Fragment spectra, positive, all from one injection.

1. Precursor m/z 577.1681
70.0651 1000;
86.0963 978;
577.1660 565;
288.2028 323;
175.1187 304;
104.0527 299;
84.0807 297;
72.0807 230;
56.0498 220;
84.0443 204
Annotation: Low-mass fragments fit 86.0963 C5H12N+, 84.0807 C5H10N+, 84.0443 C4H6NO+, 72.0807 C4H10N+, 70.0651 C4H8N+, 56.0498 C3H6N+. Possible markers: 86.0963 (leucine or isoleucine immonium), 84.0807 (lysine or pipecolate immonium), 84.0443 (glutamate or glutamine fragment). Energy setting: 27.5.

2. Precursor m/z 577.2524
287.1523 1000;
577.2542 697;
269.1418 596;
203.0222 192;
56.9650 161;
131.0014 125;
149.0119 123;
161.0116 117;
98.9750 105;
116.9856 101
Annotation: No annotation. Energy setting: 27.5.

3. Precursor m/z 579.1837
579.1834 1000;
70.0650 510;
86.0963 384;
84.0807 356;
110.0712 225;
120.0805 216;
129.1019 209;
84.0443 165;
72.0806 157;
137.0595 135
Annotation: Low-mass fragments fit 129.1019 C6H13N2O+, 120.0805 C8H10N+, 110.0712 C5H8N3+, 86.0963 C5H12N+, 84.0807 C5H10N+, 84.0443 C4H6NO+, 72.0806 C4H10N+, 70.0650 C4H8N+. Possible markers: 120.0805 (phenylalanine immonium), 110.0712 (histidine immonium), 86.0963 (leucine or isoleucine immonium). Energy setting: 27.5.

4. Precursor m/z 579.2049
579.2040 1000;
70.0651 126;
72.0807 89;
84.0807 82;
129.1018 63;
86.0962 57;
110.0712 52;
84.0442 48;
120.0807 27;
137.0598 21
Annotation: Formula candidates: C24H31N6O11+ 0.15. Low-mass fragments fit 137.0598 C8H9O2+, 129.1018 C6H13N2O+, 120.0807 C8H10N+, 110.0712 C5H8N3+, 86.0962 C5H12N+, 84.0807 C5H10N+, 84.0442 C4H6NO+, 72.0807 C4H10N+, 70.0651 C4H8N+. Possible markers: 120.0807 (phenylalanine immonium), 110.0712 (histidine immonium), 86.0962 (leucine or isoleucine immonium). Energy setting: 27.5.

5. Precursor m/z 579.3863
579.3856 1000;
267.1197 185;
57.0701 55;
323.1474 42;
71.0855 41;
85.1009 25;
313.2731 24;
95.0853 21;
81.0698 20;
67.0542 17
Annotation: Best ion formula, uncertain: C31H56NaO8+. Energy setting: 27.5.
Peaks:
57.0701 = C4H9+
67.0542 = C5H7+
71.0855 = C5H11+
81.0698 = C6H9+
85.1009 = C6H13+
95.0853 = C7H11+
267.1197 = C12H20NaO5+
313.2731 = C19H37O3+
579.3856 = C31H56NaO8+ precursor

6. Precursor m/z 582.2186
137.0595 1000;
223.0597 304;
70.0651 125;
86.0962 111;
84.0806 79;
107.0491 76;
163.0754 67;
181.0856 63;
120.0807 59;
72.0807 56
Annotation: Best ion formula, uncertain: C27H36NO13+. Energy setting: 27.5.
Peaks:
107.0491 = C7H7O+
137.0595 = C8H9O2+
163.0754 = C10H11O2+
181.0856 = C10H13O3+
223.0597 = C11H11O5+

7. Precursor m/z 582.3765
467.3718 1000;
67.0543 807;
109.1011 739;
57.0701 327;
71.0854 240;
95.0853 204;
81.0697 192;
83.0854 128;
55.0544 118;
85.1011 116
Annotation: Formula candidates: C28H57NO9P+ 0.65. Top candidate: [M+H]+ of C28H56NO9P. Under C28H57NO9P+: fragment formulas: 109.1011 C8H13+, 95.0853 C7H11+, 85.1011 C6H13+, 83.0854 C6H11+, 81.0697 C6H9+, 71.0854 C5H11+, 67.0543 C5H7+, 57.0701 C4H9+, 55.0544 C4H7+. Energy setting: 27.5.

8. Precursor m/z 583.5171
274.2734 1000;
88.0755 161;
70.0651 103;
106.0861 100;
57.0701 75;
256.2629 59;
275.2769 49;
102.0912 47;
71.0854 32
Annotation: Formula candidates: C38H67N2O2+ 0.35. Low-mass fragments fit 106.0861 C4H12NO2+, 88.0755 C4H10NO+, 70.0651 C4H8N+, 57.0701 C4H9+. Energy setting: 27.5.

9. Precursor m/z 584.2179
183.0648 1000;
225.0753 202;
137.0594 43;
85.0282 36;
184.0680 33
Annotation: Best ion formula, uncertain: C23H38NO16+. Energy setting: 27.5.
Peaks:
137.0594 = C8H9O2+
183.0648 = C9H11O4+
225.0753 = C11H13O5+

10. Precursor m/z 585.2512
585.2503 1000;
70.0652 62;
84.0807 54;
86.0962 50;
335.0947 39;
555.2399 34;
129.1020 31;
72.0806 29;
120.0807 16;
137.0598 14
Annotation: Formula candidates: C24H37N6O11+ 0.13. Losses from the precursor: CH2O to 555.2399. Low-mass fragments fit 137.0598 C8H9O2+, 129.1020 C6H13N2O+, 120.0807 C8H10N+, 86.0962 C5H12N+, 84.0807 C5H10N+, 72.0806 C4H10N+, 70.0652 C4H8N+. Possible markers: 120.0807 (phenylalanine immonium), 86.0962 (leucine or isoleucine immonium), 84.0807 (lysine or pipecolate immonium). Energy setting: 27.5.

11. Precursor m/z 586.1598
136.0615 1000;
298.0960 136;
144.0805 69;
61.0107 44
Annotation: Low-mass fragments fit 144.0805 C10H10N+, 136.0615 C5H6N5+. Possible markers: 136.0615 (protonated adenine). Energy setting: 27.5.

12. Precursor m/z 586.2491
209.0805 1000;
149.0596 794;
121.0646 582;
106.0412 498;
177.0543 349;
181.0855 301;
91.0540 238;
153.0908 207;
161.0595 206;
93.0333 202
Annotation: Formula candidates: C27H40NO13+ 0.85. Under C27H40NO13+: peaks explained: 209.0805 C11H13O4+, 181.0855 C10H13O3+, 177.0543 C10H9O3+, 161.0595 C10H9O2+, 153.0908 C9H13O2+, 149.0596 C9H9O2+, 121.0646 C8H9O+, 93.0333 C6H5O+, 91.0540 C7H7+. Energy setting: 27.5.

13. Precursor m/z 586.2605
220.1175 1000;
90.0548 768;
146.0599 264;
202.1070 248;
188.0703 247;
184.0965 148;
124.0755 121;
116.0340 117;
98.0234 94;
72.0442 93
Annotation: Formula candidates: C26H40N3O12+ 0.11. Low-mass fragments fit 124.0755 C7H10NO+, 116.0340 C4H6NO3+, 98.0234 C4H4NO2+, 90.0548 C3H8NO2+, 72.0442 C3H6NO+. Energy setting: 27.5.

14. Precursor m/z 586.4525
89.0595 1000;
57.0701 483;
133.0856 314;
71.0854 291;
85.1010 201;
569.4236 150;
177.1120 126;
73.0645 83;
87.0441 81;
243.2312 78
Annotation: Tentatively CCCCCCCCCCCOCCOCCOCCOCCOCCOCCOCCOCCOCCO or a related isomer (C29H60O10, [M+NH4]+). Energy setting: 27.5.
Chance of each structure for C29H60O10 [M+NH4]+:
CCCCCCCCCCCOCCOCCOCCOCCOCCOCCOCCOCCOCCO: 0.61
something else: 0.39
Peaks:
57.0701 = C4H9+
71.0854 = C5H11+
73.0645 = C4H9O+
85.1010 = C6H13+
87.0441 = C4H7O2+
89.0595 = C4H9O2+
133.0856 = C6H13O3+
177.1120 = C8H17O4+
243.2312 = C15H31O2+
569.4236 = C29H61O10+

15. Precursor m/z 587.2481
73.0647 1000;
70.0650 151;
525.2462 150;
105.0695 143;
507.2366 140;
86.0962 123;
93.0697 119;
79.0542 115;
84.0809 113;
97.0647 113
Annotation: Low-mass fragments fit 105.0695 C8H9+, 97.0647 C6H9O+, 93.0697 C7H9+, 86.0962 C5H12N+, 84.0809 C5H10N+, 79.0542 C6H7+, 73.0647 C4H9O+, 70.0650 C4H8N+. Possible markers: 70.0650 (proline immonium). Energy setting: 27.5.

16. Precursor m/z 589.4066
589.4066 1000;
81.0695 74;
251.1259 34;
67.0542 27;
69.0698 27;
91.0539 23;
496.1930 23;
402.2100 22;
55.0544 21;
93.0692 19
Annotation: Low-mass fragments fit 93.0692 C7H9+, 91.0539 C7H7+, 81.0695 C6H9+, 69.0698 C5H9+, 67.0542 C5H7+, 55.0544 C4H7+. Possible markers: 91.0539 (benzyl or tropylium). Energy setting: 27.5.

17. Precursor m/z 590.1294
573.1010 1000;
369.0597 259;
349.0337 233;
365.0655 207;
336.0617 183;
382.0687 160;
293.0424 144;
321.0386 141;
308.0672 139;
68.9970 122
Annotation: Best ion formula, uncertain: C30H24NO12+. Energy setting: 27.5.
Peaks:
68.9970 = C3HO2+
308.0672 = C18H12O5+•
336.0617 = C19H12O6+•
365.0655 = C20H13O7+
369.0597 = C19H13O8+
382.0687 = C20H14O8+•
573.1010 = C30H21O12+

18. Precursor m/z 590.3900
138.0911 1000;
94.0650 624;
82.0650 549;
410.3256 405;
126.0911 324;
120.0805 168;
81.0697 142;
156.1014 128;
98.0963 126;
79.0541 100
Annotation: Formula candidates: C30H56NO10+ 0.89. Top candidate: [M+H]+ of C30H55NO10. Under C30H56NO10+: peaks explained: 410.3256 C24H44NO4+, 156.1014 C8H14NO2+, 138.0911 C8H12NO+, 126.0911 C7H12NO+, 120.0805 C8H10N+, 98.0963 C6H12N+, 94.0650 C6H8N+, 82.0650 C5H8N+, 81.0697 C6H9+, 79.0541 C6H7+. Losses from the precursor: C6H12O6 to 410.3256. Energy setting: 27.5.

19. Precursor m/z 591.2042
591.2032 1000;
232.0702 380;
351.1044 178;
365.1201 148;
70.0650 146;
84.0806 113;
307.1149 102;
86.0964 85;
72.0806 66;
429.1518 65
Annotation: Losses from the precursor: C6H10O5 to 429.1518. Low-mass fragments fit 86.0964 C5H12N+, 84.0806 C5H10N+, 72.0806 C4H10N+, 70.0650 C4H8N+. Possible markers: 86.0964 (leucine or isoleucine immonium), 84.0806 (lysine or pipecolate immonium), 70.0650 (proline immonium). Energy setting: 27.5.

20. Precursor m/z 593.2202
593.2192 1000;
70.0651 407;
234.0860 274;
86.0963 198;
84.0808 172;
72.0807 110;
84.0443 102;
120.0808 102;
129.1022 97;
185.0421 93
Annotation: Low-mass fragments fit 129.1022 C6H13N2O+, 120.0808 C8H10N+, 86.0963 C5H12N+, 84.0808 C5H10N+, 84.0443 C4H6NO+, 72.0807 C4H10N+, 70.0651 C4H8N+. Possible markers: 120.0808 (phenylalanine immonium), 86.0963 (leucine or isoleucine immonium), 84.0808 (lysine or pipecolate immonium). Energy setting: 27.5.

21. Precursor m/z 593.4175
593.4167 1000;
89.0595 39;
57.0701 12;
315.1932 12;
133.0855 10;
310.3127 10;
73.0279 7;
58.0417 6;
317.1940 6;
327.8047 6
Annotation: Low-mass fragments fit 133.0855 C6H13O3+, 89.0595 C4H9O2+, 73.0279 C3H5O2+, 57.0701 C4H9+. Possible markers: 133.0855 (polyethylene glycol unit), 89.0595 (polyethylene glycol unit). Energy setting: 27.5.

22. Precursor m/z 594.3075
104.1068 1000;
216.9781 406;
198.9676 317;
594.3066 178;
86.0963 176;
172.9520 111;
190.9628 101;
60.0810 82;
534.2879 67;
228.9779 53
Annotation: Low-mass fragments fit 104.1068 C5H14NO+, 86.0963 C5H12N+, 60.0810 C3H10N+. Possible markers: 104.1068 (choline). Energy setting: 27.5.

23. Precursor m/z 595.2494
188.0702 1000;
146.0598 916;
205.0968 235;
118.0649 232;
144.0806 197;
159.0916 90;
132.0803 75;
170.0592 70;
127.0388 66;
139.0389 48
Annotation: Formula candidates: C28H39N2O12+ 0.41. Low-mass fragments fit 159.0916 C10H11N2+, 144.0806 C10H10N+, 132.0803 C9H10N+, 127.0388 C6H7O3+, 118.0649 C8H8N+. Energy setting: 27.5.

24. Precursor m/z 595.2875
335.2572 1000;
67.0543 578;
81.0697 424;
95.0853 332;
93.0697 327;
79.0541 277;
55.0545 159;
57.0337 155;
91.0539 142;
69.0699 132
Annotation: Tentatively the lipid LPI 18:3 (C27H47O12P, [M+H]+). Energy setting: 27.5.
Peaks:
55.0545 = C4H7+
57.0337 = C3H5O+
67.0543 = C5H7+
69.0699 = C5H9+
79.0541 = C6H7+
81.0697 = C6H9+
91.0539 = C7H7+
93.0697 = C7H9+
95.0853 = C7H11+
335.2572 = C21H35O3+

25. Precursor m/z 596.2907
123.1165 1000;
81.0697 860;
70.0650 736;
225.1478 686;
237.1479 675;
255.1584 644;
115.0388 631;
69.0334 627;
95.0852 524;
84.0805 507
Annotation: Best ion formula, uncertain: C26H46NO14+. Energy setting: 27.5.
Peaks:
69.0334 = C4H5O+
70.0650 = C4H8N+
81.0697 = C6H9+
84.0805 = C5H10N+
95.0852 = C7H11+
115.0388 = C5H7O3+
123.1165 = C9H15+
225.1478 = C13H21O3+
237.1479 = C14H21O3+
255.1584 = C14H23O4+

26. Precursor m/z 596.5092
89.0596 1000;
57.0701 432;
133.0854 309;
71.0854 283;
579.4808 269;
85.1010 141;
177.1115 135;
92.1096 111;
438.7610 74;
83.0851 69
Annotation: Tentatively CCCCCCCCCCCCCCCCCCOCCOCCOCCOCCOCCOCCOCCO or a related isomer (C32H66O8, [M+NH4]+). Likely class: Organooxygen compounds. Energy setting: 27.5.
Chance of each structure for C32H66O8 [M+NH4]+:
CCCCCCCCCCCCCCCCCCOCCOCCOCCOCCOCCOCCOCCO: 0.57
something else: 0.43
Peaks:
57.0701 = C4H9+
71.0854 = C5H11+
83.0851 = C6H11+
85.1010 = C6H13+
579.4808 = C32H67O8+

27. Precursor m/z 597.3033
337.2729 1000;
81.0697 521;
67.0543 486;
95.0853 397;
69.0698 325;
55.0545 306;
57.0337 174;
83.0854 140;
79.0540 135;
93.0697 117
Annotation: Tentatively the lipid LPI 18:2 (C27H49O12P, [M+H]+). Energy setting: 27.5.
Peaks:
55.0545 = C4H7+
57.0337 = C3H5O+
67.0543 = C5H7+
69.0698 = C5H9+
79.0540 = C6H7+
81.0697 = C6H9+
83.0854 = C6H11+
93.0697 = C7H9+
95.0853 = C7H11+
337.2729 = C21H37O3+

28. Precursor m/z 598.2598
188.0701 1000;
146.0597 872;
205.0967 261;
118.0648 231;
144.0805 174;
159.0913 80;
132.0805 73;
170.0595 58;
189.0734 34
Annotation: Formula candidates: C27H40N3O12+ 0.32. Low-mass fragments fit 159.0913 C10H11N2+, 144.0805 C10H10N+, 132.0805 C9H10N+, 118.0648 C8H8N+. Energy setting: 27.5.

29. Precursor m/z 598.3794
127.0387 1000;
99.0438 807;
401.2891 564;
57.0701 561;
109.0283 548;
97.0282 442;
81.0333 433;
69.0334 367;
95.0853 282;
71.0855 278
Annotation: Tentatively alpha,alpha'-Trehalose 6-palmitate, CCCCCCCCCCCCCCCC(=O)OCC1OC(OC2OC(CO)C(O)C(O)C2O)C(O)C(O)C1O or a related isomer (C28H52O12, [M+NH4]+). Energy setting: 27.5.
Peaks:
57.0701 = C4H9+
69.0334 = C4H5O+
71.0855 = C5H11+
81.0333 = C5H5O+
95.0853 = C7H11+
97.0282 = C5H5O2+
99.0438 = C5H7O2+
109.0283 = C6H5O2+
127.0387 = C6H7O3+
401.2891 = C22H41O6+

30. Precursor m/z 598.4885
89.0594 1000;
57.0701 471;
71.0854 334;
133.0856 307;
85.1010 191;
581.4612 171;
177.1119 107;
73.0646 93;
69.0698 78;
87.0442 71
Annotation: Tentatively CCCCCCCCCCCCCCCOCCOCCOCCOCCOCCOCCOCCOCCO or a related isomer (C31H64O9, [M+NH4]+). Energy setting: 27.5.
Chance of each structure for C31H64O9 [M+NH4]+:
CCCCCCCCCCCCCCCOCCOCCOCCOCCOCCOCCOCCOCCO: 0.63
something else: 0.37
Peaks:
57.0701 = C4H9+
69.0698 = C5H9+
71.0854 = C5H11+
73.0646 = C4H9O+
85.1010 = C6H13+
87.0442 = C4H7O2+
581.4612 = C31H65O9+

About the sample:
Organism listed for the study: Manihot esculenta
MS platform: Q Exactive
Data set: Reference metabolome of Manihot esculenta, several tissues, redundant spectra removed
